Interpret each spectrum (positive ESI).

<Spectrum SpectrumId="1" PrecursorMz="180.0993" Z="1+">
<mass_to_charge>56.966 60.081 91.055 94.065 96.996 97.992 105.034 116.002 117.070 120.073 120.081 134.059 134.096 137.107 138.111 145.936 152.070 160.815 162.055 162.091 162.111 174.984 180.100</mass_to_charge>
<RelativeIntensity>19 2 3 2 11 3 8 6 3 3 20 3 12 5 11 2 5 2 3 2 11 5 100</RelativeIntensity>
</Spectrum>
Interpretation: Composition C8H15NNaO2+; not identified further. Another ion of the same compound would help confirm this. Eluted at 5.0 min.

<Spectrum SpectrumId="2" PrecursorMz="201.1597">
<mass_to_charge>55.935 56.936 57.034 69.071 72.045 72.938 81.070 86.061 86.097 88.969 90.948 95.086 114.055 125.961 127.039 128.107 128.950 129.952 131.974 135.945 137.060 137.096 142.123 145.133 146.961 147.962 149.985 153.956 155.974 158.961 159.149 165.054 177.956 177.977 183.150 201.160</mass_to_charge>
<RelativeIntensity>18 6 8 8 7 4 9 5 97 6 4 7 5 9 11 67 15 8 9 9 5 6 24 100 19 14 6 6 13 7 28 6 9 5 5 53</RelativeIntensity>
<annotation>"" "" "C3H5O+" "C5H9+" "C3H6NO+" "" "C6H9+" "C4H8NO+" "C5H12N+" "" "" "C7H11+" "C5H8NO2+" "" "" "C7H14NO+" "" "" "" "" "" "C9H13O+" "C8H16NO+" "C7H17N2O+" "" "" "" "" "" "" "C8H19N2O+" "" "" "" "C10H19N2O+" "precursor"</annotation>
</Spectrum>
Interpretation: [M+H]+ of C10H20N2O2; a weak lead is CCC(=O)NCCCCCNC(C)=O or something close to it. The candidate was generated in silico. Estimated probability 0.89. Eluted at 5.0 min.
Candidates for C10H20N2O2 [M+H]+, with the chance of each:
CCC(=O)NCCCCCNC(C)=O (in silico): 0.89
other: 0.11

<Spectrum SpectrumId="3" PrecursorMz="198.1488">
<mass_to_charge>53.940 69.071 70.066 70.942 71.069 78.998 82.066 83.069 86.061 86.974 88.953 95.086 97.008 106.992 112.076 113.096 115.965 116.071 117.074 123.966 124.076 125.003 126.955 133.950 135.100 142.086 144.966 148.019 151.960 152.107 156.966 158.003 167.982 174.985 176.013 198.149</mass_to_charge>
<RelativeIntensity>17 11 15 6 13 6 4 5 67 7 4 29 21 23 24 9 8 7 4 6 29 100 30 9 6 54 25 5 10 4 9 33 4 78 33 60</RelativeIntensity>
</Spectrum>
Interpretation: Best ion formula, uncertain: C11H20NO2+. Some main peaks are unassigned, so the spectrum may be mixed. Eluted at 5.0 min.

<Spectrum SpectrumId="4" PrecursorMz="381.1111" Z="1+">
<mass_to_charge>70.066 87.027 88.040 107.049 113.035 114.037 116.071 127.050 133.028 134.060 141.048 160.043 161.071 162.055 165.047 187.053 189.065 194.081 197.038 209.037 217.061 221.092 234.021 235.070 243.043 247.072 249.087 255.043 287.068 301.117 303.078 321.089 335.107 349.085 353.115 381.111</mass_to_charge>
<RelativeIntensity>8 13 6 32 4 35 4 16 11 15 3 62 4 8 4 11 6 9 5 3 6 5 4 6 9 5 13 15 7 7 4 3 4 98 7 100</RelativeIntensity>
<annotation>"C4H8N+" "C4H7S+" "C3H6NO2+" "C7H7O+" "C4H5N2O2+" "C5H8NS+" "" "C5H7N2O2+" "C8H5O2+" "C8H8NO+" "" "C6H10NO2S+" "C9H9N2O+" "C9H8NO2+" "" "C7H11N2O2S+" "" "C10H12NO3+" "C8H9N2O2S+" "" "C11H9N2O3+" "" "" "" "" "C12H11N2O4+" "" "" "" "" "" "" "C16H19N2O4S+" "" "" "precursor"</annotation>
</Spectrum>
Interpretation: C17H21N2O6S+; most likely C17H20N2O6S as [M+H]+. No structure assigned. Class: Peptidomimetics. Estimated probability 0.99. Eluted at 5.0 min.
Candidates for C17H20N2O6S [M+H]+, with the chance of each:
COC1(NC(=O)COc2ccccc2)C(=O)N2C(C(=O)O)C(C)(C)SC21: 0.14
other: 0.86

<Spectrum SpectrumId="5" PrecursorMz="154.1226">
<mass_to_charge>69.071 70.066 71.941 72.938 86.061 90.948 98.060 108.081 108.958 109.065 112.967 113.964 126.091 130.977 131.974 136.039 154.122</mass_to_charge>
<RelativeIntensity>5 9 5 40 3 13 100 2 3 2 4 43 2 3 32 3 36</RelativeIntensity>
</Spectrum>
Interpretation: Composition C9H16NO+; not identified further. Eluted at 5.1 min.

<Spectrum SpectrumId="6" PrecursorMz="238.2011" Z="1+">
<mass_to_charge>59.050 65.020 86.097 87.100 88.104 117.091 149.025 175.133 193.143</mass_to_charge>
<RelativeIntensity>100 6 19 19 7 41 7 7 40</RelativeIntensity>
<annotation>"C3H7O+" "" "" "" "" "C6H13O2+" "" "C9H19O3+" "C9H21O4+"</annotation>
</Spectrum>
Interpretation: C11H28NO4+; most likely C11H24O4 as [M+NH4]+. No structure assigned. Estimated probability 0.77. Eluted at 5.2 min.

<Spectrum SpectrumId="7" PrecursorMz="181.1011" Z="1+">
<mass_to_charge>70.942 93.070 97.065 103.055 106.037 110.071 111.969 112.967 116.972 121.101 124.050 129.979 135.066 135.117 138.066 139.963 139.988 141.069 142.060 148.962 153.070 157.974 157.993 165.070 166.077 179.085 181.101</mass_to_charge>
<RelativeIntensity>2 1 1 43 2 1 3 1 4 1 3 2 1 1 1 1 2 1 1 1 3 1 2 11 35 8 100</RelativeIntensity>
<annotation>"" "" "" "C8H7+" "" "" "" "" "" "" "" "" "" "" "" "" "" "" "" "" "C12H9+" "" "" "C13H9+" "C13H10+•" "" "precursor"</annotation>
</Spectrum>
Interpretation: Best ion formula, uncertain: C14H13+. Estimated probability 0.79. Eluted at 5.4 min.
Candidates, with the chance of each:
1,1-diphenylethanol, CC(O)(c1ccccc1)c1ccccc1 as [M+H-H2O]+: 0.10
Stilbene, C(=Cc1ccccc1)c1ccccc1 as [M+H]+: 0.04
other: 0.86

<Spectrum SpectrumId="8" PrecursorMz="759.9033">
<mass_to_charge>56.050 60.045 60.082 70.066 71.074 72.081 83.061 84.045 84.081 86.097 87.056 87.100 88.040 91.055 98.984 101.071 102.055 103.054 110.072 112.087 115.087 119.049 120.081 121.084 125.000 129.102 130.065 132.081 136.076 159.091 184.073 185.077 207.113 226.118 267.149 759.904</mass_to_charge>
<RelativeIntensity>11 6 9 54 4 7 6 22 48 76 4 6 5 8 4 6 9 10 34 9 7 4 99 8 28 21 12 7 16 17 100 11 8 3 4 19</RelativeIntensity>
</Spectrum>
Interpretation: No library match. Formula: undetermined. By mass alone: 136.076 C8H10NO+, 132.081 C9H10N+, 130.065 C9H8N+, 129.102 C6H13N2O+, 120.081 C8H10N+, 115.087 C5H11N2O+, 112.087 C5H10N3+, 110.072 C5H8N3+, 103.054 C8H7+, 102.055 C4H8NO2+, 101.071 C4H9N2O+, 91.055 C7H7+, 88.040 C3H6NO2+, 86.097 C5H12N+, 84.081 C5H10N+, 84.045 C4H6NO+, 83.061 C4H7N2+, 72.081 C4H10N+, 70.066 C4H8N+, 60.082 C3H10N+. Possible markers: 136.076 (tyrosine immonium), 120.081 (phenylalanine immonium), 110.072 (histidine immonium). Eluted at 5.4 min.

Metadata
Organism or sample type: Homo sapiens
Study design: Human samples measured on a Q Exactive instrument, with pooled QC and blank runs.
Method: Q Exactive
Data set: data grenoble-08-06-2020-blabla
Tags: chu
